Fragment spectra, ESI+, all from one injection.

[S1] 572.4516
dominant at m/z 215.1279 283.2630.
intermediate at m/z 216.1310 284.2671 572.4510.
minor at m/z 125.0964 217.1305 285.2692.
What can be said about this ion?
Ion formula probably C32H62NO7+. Retention time: 507 s.
Chance of each structure for C32H62NO7 [M]+: 0.14 CCCCCCCCCCCCCCCC(=O)OCC[N+](C)(CCO)CCOC(=O)CCCCCCCC(=O)O (in silico); 0.86 not listed
Fragment ions: 572.4510 = C32H62NO7+ (precursor); 283.2630 = C18H35O2+; 215.1279 = C11H19O4+

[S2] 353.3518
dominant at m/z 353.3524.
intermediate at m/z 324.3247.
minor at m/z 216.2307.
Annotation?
C22H45N2O+; most likely C22H44N2O as [M+H]+. No structure assigned. This scan alone may not settle the call. Retention time: 500 s.
Chance of each structure: 0.39 2-(2-heptadecyl-4,5-dihydroimidazol-1-yl)ethanol, CCCCCCCCCCCCCCCCCC1=NCCN1CCO as [M+H]+; 0.07 2-[2-(15-methylhexadecyl)-4,5-dihydroimidazol-1-yl]ethanol, CC(C)CCCCCCCCCCCCCCC1=NCCN1CCO as [M+H]+; 0.03 CCCCCCCCCCCCCCCC1=NCC[N+]1(CC)CCO as [M]+; 0.51 not listed
Fragment ions: 353.3524 = C22H45N2O+ (precursor); 324.3247 = C21H42NO+ loss of CH3N; 216.2307 = C13H30NO+

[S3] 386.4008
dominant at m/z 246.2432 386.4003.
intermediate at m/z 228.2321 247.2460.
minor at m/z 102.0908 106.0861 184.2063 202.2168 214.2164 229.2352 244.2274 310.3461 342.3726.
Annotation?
[M]+ of C24H52NO2; probably didecyl-bis(2-hydroxyethyl)azanium, CCCCCCCCCC[N+](CCO)(CCO)CCCCCCCCCC or a near isomer. Retention time: 484 s.
Chance of each structure for C24H52NO2 [M]+: 0.73 didecyl-bis(2-hydroxyethyl)azanium, CCCCCCCCCC[N+](CCO)(CCO)CCCCCCCCCC; 0.27 not listed
Fragment ions: 386.4003 = C24H52NO2+ (precursor); 342.3726 = C22H48NO+ loss of C2H4O; 310.3461 = C21H44N+ loss of C3H8O2; 246.2432 = C14H32NO2+; 244.2274 = C14H30NO2+; 228.2321 = C14H30NO+; 214.2164 = C13H28NO+; 106.0861 = C4H12NO2+

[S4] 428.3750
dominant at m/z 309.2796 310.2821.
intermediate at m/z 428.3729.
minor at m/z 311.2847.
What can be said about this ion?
[M]+ of C25H50NO4; a weak lead is CCCCCCCCC=CCCCCCCCC(=O)OCC[N+](C)(CCO)CCO or something close to it. Retention time: 487 s.
Chance of each structure for C25H50NO4 [M]+: 0.59 CCCCCCCCC=CCCCCCCCC(=O)OCC[N+](C)(CCO)CCO; 0.41 not listed
Fragment ions: 428.3729 = C25H50NO4+ (precursor); 309.2796 = C20H37O2+

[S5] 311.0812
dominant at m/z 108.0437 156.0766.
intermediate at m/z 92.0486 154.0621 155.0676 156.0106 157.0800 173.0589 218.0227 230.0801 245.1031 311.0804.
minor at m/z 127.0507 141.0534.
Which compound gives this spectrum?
[M+H]+ of C12H14N4O4S, probably Sulfadimethoxine, COc1cc(NS(=O)(=O)c2ccc(N)cc2)nc(OC)n1. Retention time: 292 s.
Chance of each structure for C12H14N4O4S [M+H]+: 0.79 Sulfadimethoxine, COc1cc(NS(=O)(=O)c2ccc(N)cc2)nc(OC)n1; 0.09 sulphamoprine, COc1cc(OC)nc(NS(=O)(=O)c2ccc(N)cc2)n1; 0.05 Sulfadoxine, COc1ncnc(NS(=O)(=O)c2ccc(N)cc2)c1OC; 0.07 not listed
Fragment ions: 311.0804 = C12H15N4O4S+ (precursor); 245.1031 = C12H13N4O2+ loss of H2O2S; 218.0227 = C6H8N3O4S+ from *S(=O)(=O)Nc1cc(OC)nc(OC)n1; 156.0766 = C6H10N3O2+ from *Nc1cc(OC)nc(OC)n1; 156.0106 = C6H6NO2S+ from *S(=O)(=O)c1ccc(N)cc1; 154.0621 = C6H8N3O2+ from *Nc1cc(OC)nc(OC)n1; 141.0534 = C7H9O3+; 108.0437 = C6H6NO+; 92.0486 = C6H6N+ from *c1ccc(N)cc1

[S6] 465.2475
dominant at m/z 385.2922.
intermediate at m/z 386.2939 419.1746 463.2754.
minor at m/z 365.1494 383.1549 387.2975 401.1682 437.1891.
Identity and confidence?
[M+Na]+ of C20H42O8S; a weak lead is CCCCCCCCCCCCOCCOCCOCCOCCOS(=O)(=O)O or something close to it. Retention time: 503 s.
Chance of each structure for C20H42O8S [M+Na]+: 0.66 CCCCCCCCCCCCOCCOCCOCCOCCOS(=O)(=O)O; 0.34 not listed
Fragment ions: 385.2922 = C20H42NaO5+ loss of SO3

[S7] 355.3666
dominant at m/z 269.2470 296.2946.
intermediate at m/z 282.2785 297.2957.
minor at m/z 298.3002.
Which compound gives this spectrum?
[M]+ of C22H47N2O; a weak lead is 3-(hexadecanoylamino)propyl-trimethylazanium, CCCCCCCCCCCCCCCC(=O)NCCC[N+](C)(C)C or something close to it. Retention time: 462 s.
Chance of each structure for C22H47N2O [M]+: 0.51 3-(hexadecanoylamino)propyl-trimethylazanium, CCCCCCCCCCCCCCCC(=O)NCCC[N+](C)(C)C; 0.49 not listed
Fragment ions: 296.2946 = C19H38NO+ loss of C3H9N; 282.2785 = C18H36NO+ loss of C4H11N

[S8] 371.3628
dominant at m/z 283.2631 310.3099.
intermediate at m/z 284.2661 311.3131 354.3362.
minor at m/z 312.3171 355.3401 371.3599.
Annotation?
C22H47N2O2+; most likely C22H46N2O2 as [M+H]+. No structure assigned. Retention time: 483 s.
Chance of each structure for C22H46N2O2 [M+H]+: 0.30 N-[2-(2-hydroxyethylamino)ethyl]octadecanamide, CCCCCCCCCCCCCCCCCC(=O)NCCNCCO; 0.03 N-(2-aminoethyl)-N-(2-hydroxyethyl)octadecanamide, CCCCCCCCCCCCCCCCCC(=O)N(CCN)CCO; 0.67 not listed
Fragment ions: 371.3599 = C22H47N2O2+ (precursor); 354.3362 = C22H44NO2+ loss of NH3; 310.3099 = C20H40NO+ loss of C2H7NO; 283.2631 = C18H35O2+ loss of C4H12N2

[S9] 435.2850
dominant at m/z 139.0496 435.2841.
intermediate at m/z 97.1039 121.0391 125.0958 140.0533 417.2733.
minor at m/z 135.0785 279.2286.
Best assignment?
C24H39N2O5+; most likely C24H38N2O5 as [M+H]+. No structure assigned. Retention time: 386 s.
Chance of each structure for C24H38N2O5 [M+H]+: 0.11 O=C(O)CCCCCCCCCCCCCCCCC(=O)Nc1ncccc1C(=O)O (in silico); 0.89 not listed
Fragment ions: 435.2841 = C24H39N2O5+ (precursor); 417.2733 = C24H37N2O4+ loss of H2O; 139.0496 = C6H7N2O2+; 125.0958 = C8H13O+; 121.0391 = C6H5N2O+

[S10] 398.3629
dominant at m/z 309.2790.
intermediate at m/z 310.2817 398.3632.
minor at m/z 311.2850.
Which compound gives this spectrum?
[M]+ of C24H48NO3; a weak lead is CCCCCCCCC=CCCCCCCCC(=O)OCC[N+](C)(C)CCO or something close to it. Likely class: Fatty Acyls. Retention time: 495 s.
Chance of each structure for C24H48NO3 [M]+: 0.58 CCCCCCCCC=CCCCCCCCC(=O)OCC[N+](C)(C)CCO; 0.42 not listed
Fragment ions: 398.3632 = C24H48NO3+ (precursor); 309.2790 = C20H37O2+ loss of C4H11NO

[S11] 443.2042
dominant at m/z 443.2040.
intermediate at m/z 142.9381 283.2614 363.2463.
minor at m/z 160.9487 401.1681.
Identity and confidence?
Tentative formulas, best first: C19H40O5PS2+, score 0.44. Neutral losses: SO3 to 363.2463. Retention time: 497 s.

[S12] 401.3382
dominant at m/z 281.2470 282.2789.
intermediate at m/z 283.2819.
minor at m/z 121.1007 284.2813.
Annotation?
[M+H]+ of C22H44N2O4; a weak lead is CCCCCCCCCCCCCCCC(=O)NCCN(CCO)CC(=O)O or something close to it. Retention time: 459 s.
Chance of each structure for C22H44N2O4 [M+H]+: 0.62 CCCCCCCCCCCCCCCC(=O)NCCN(CCO)CC(=O)O; 0.38 not listed
Fragment ions: 282.2789 = C18H36NO+; 281.2470 = C18H33O2+

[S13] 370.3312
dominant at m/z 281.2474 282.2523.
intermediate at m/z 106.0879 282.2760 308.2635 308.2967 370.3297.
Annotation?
C22H44NO3+; most likely C22H44NO3 as [M]+. No structure assigned. Retention time: 459 s.
Chance of each structure for C22H44NO3 [M]+: 0.19 CCCCCCC=CCCCCCCCC(=O)OCC[N+](C)(C)CCO (in silico); 0.81 not listed
Fragment ions: 370.3297 = C22H44NO3+ (precursor); 308.2967 = C20H38NO+ loss of C2H6O2; 282.2760 = C18H36NO+ loss of C4H8O2; 281.2474 = C18H33O2+ loss of C4H11NO; 106.0879 = C4H12NO2+

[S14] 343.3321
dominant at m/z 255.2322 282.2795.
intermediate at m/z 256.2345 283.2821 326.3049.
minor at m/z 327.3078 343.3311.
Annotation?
C20H43N2O2+; most likely C20H42N2O2 as [M+H]+. No structure assigned. Retention time: 446 s.
Chance of each structure for C20H42N2O2 [M+H]+: 0.30 N-[2-(2-hydroxyethylamino)ethyl]hexadecanamide, CCCCCCCCCCCCCCCC(=O)NCCNCCO; 0.09 CCCCCCCCCCCCCCCC(=O)N(CCN)CCO (in silico); 0.61 not listed
Fragment ions: 343.3311 = C20H43N2O2+ (precursor); 326.3049 = C20H40NO2+ loss of NH3; 282.2795 = C18H36NO+ loss of C2H7NO; 255.2322 = C16H31O2+ loss of C4H12N2

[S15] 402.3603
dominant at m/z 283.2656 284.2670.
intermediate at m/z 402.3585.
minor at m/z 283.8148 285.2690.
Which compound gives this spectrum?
[M]+ of C23H48NO4; a weak lead is 2-hexadecanoyloxyethyl-bis(2-hydroxyethyl)-methylazanium, CCCCCCCCCCCCCCCC(=O)OCC[N+](C)(CCO)CCO or something close to it. Retention time: 475 s.
Chance of each structure: 0.70 2-hexadecanoyloxyethyl-bis(2-hydroxyethyl)-methylazanium, CCCCCCCCCCCCCCCC(=O)OCC[N+](C)(CCO)CCO as [M]+; 0.05 2-[2-[2-(methylamino)ethoxy]ethoxy]ethyl hexadecanoate, CCCCCCCCCCCCCCCC(=O)OCCOCCOCCNC as [M+H]+; 0.25 not listed
Fragment ions: 402.3585 = C23H48NO4+ (precursor); 283.2656 = C18H35O2+

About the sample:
Source given for the study: Homo sapiens
Instrument: maXis
This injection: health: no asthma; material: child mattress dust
Data set: Mattress Dust
